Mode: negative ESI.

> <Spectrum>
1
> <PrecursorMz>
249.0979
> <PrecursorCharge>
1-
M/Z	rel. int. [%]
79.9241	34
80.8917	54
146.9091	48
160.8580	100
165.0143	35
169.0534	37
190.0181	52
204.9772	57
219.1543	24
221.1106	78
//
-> Best ion formula, uncertain: C10H17O7-. Some main peaks are unassigned, so the spectrum may be mixed. Eluted at 1711 s. CE 35.

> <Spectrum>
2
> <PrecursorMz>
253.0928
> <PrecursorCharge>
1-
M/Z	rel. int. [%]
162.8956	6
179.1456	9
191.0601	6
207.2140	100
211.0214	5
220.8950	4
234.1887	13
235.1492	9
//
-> Best ion formula, uncertain: C9H17O8-. Some main peaks are unassigned, so the spectrum may be mixed. Eluted at 1753 s. CE 35.

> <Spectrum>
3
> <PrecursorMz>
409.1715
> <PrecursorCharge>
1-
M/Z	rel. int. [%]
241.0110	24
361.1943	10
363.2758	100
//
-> Best ion formula, uncertain: C17H29O11-. This scan alone may not settle the call. Some main peaks are unassigned, so the spectrum may be mixed. Eluted at 1751 s. CE 35.

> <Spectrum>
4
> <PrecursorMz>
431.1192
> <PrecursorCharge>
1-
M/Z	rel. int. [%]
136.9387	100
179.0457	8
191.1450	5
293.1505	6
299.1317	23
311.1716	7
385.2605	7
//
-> Best ion formula, uncertain: C18H23O12-. This ion alone may not settle the call. Some main peaks are unassigned, so the spectrum may be mixed. Eluted at 1780 s. CE 35.

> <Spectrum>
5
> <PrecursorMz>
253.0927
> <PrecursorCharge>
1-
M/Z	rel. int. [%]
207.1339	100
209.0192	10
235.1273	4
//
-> Best ion formula, uncertain: C9H17O8-. Some main peaks are unassigned, so the spectrum may be mixed. Eluted at 1704 s. CE 35.

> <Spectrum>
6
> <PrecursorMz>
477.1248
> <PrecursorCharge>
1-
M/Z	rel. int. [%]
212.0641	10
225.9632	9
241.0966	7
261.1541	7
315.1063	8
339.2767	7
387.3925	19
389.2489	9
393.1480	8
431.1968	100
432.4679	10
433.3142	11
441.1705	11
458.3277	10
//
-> Best ion formula, uncertain: C19H25O14-. This scan alone may not settle the call. Some main peaks are unassigned, so the spectrum may be mixed. Eluted at 1778 s. CE 35.

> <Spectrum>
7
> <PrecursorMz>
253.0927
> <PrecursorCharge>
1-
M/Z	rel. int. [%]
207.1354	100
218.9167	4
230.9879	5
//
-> Best ion formula, uncertain: C9H17O8-. Some main peaks are unassigned, so the spectrum may be mixed. Eluted at 1783 s. CE 35.

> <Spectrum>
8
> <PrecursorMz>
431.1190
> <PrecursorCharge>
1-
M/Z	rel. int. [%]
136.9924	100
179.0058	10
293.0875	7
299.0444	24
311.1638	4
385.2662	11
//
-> Best ion formula, uncertain: C18H23O12-. This ion alone may not settle the call. Some main peaks are unassigned, so the spectrum may be mixed. Eluted at 1781 s. CE 35.

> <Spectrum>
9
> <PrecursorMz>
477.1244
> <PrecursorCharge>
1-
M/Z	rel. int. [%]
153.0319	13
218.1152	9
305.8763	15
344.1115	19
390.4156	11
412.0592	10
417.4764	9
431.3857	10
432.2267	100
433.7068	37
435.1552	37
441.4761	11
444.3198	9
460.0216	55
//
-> Best ion formula, uncertain: C19H25O14-. This scan alone may not settle the call. Some main peaks are unassigned, so the spectrum may be mixed. Eluted at 1787 s. CE 35.

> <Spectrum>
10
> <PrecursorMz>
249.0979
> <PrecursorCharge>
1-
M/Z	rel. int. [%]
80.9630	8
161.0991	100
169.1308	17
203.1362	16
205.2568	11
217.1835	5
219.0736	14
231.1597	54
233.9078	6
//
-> Best ion formula, uncertain: C10H17O7-. This ion alone may not settle the call. Some main peaks are unassigned, so the spectrum may be mixed. Eluted at 1737 s. CE 35.

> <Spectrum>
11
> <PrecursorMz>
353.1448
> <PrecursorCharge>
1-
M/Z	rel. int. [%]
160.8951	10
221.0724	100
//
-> Best ion formula, uncertain: C14H25O10-. This ion alone may not settle the call. Some main peaks are unassigned, so the spectrum may be mixed. Eluted at 1702 s. CE 35.

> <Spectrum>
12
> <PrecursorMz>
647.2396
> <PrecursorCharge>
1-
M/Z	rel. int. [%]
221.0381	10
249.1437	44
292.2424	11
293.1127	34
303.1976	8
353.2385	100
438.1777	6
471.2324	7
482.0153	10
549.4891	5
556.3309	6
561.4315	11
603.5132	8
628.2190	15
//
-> Tentative formulas, best first: C30H39N4O10S- (score 0.08, explains 62%). Eluted at 1736 s. CE 35.

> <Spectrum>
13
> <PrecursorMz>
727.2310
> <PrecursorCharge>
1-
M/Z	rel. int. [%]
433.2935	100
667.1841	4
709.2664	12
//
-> Tentative formulas, best first: C23H44N4O20P- (score 0.26, explains 69%). Eluted at 1722 s. CE 35.

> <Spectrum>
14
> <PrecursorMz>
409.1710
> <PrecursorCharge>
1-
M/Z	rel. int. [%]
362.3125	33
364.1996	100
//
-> Best ion formula, uncertain: C17H29O11-. This scan alone may not settle the call. Some main peaks are unassigned, so the spectrum may be mixed. Eluted at 1761 s. CE 35.

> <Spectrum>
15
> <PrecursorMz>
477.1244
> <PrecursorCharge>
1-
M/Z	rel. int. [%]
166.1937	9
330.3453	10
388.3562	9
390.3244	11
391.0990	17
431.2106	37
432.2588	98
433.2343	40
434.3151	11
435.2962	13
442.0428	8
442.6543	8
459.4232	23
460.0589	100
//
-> Best ion formula, uncertain: C19H25O14-. Some main peaks are unassigned, so the spectrum may be mixed. Eluted at 1784 s. CE 35.

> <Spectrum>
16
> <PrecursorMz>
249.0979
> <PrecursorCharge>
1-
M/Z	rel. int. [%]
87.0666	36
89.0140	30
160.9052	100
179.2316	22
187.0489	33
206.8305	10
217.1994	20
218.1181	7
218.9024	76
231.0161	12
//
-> Best ion formula, uncertain: C10H17O7-. This ion alone may not settle the call. Some main peaks are unassigned, so the spectrum may be mixed. Eluted at 1713 s. CE 35.

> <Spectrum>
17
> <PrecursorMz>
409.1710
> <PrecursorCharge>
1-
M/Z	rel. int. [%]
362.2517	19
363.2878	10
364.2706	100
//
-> Best ion formula, uncertain: C17H29O11-. This scan alone may not settle the call. Some main peaks are unassigned, so the spectrum may be mixed. Eluted at 1763 s. CE 35.

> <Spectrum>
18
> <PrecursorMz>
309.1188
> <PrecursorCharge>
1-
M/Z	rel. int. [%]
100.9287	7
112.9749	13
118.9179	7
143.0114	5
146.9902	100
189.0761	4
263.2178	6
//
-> Best ion formula, uncertain: C12H21O9-. This ion alone may not settle the call. Some main peaks are unassigned, so the spectrum may be mixed. Eluted at 1763 s. CE 35.

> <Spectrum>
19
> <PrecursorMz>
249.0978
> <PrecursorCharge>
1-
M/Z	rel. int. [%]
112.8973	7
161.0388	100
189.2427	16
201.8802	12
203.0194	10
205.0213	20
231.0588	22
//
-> Best ion formula, uncertain: C10H17O7-. This ion alone may not settle the call. Some main peaks are unassigned, so the spectrum may be mixed. Eluted at 1739 s. CE 35.

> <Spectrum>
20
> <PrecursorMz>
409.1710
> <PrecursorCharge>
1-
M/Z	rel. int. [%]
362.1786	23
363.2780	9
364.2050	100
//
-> The ion is C17H29O11-. This ion alone may not settle the call. Some main peaks are unassigned, so the spectrum may be mixed. Eluted at 1765 s. CE 35.

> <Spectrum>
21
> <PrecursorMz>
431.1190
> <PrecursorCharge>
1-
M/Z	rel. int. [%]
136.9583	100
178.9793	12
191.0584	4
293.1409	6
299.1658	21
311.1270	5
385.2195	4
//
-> Best ion formula, uncertain: C18H23O12-. This ion alone may not settle the call. Some main peaks are unassigned, so the spectrum may be mixed. Eluted at 1782 s. CE 35.

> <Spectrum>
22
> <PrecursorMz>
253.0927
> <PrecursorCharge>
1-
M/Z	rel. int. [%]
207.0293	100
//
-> Best ion formula, uncertain: C9H17O8-. This scan alone may not settle the call. Some main peaks are unassigned, so the spectrum may be mixed. Eluted at 1705 s. CE 35.

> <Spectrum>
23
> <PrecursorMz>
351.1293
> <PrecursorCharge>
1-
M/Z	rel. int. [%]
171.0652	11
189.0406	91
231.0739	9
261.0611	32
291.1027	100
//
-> Mass differences fit C6H12O6 to 171.0652. Best ion formula, uncertain: C14H23O10-. Confidence 0.78. Eluted at 1762 s. CE 35.

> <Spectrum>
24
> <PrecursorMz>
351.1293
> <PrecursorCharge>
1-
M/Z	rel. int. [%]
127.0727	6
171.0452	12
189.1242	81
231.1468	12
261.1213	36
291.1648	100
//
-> Best ion formula, uncertain: C14H23O10-. This scan alone may not settle the call. Some main peaks are unassigned, so the spectrum may be mixed. Eluted at 1761 s. CE 35.

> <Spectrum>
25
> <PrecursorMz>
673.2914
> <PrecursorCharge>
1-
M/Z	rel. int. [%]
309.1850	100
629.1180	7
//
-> Unknown. Eluted at 1768 s. CE 35.

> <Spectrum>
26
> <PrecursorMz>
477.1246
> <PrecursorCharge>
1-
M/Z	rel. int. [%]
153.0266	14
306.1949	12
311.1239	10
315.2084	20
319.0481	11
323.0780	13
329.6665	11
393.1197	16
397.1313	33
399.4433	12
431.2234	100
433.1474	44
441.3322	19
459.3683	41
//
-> Best ion formula, uncertain: C19H25O14-. This scan alone may not settle the call. Some main peaks are unassigned, so the spectrum may be mixed. Eluted at 1781 s. CE 35.

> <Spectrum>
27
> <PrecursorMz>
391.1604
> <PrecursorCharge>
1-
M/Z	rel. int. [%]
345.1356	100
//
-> Best ion formula, uncertain: C17H27O10-. This ion alone may not settle the call. Some main peaks are unassigned, so the spectrum may be mixed. Eluted at 1704 s. CE 35.

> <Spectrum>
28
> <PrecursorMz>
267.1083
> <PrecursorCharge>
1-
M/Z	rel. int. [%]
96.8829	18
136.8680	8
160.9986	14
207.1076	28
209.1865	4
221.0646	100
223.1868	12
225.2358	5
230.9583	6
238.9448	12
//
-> Best ion formula, uncertain: C10H19O8-. This ion alone may not settle the call. Eluted at 1763 s. CE 35.

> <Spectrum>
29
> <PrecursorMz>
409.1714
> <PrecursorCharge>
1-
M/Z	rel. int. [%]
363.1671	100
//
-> Mass differences fit CH2O2 to 363.1671. Best ion formula, uncertain: C17H29O11-. Confidence 0.87. Eluted at 1753 s. CE 35.

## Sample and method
Listed for the study as a whole: Petroselinum crispum, blank sample
Acquired on: LTQ-FT (Thermo Fisher Scientific)
This injection: organism: Petroselinum crispum; treatment: cultivation shelf grown; cultivar: Paramount
Study: LC-MS analysis of parsley
Repository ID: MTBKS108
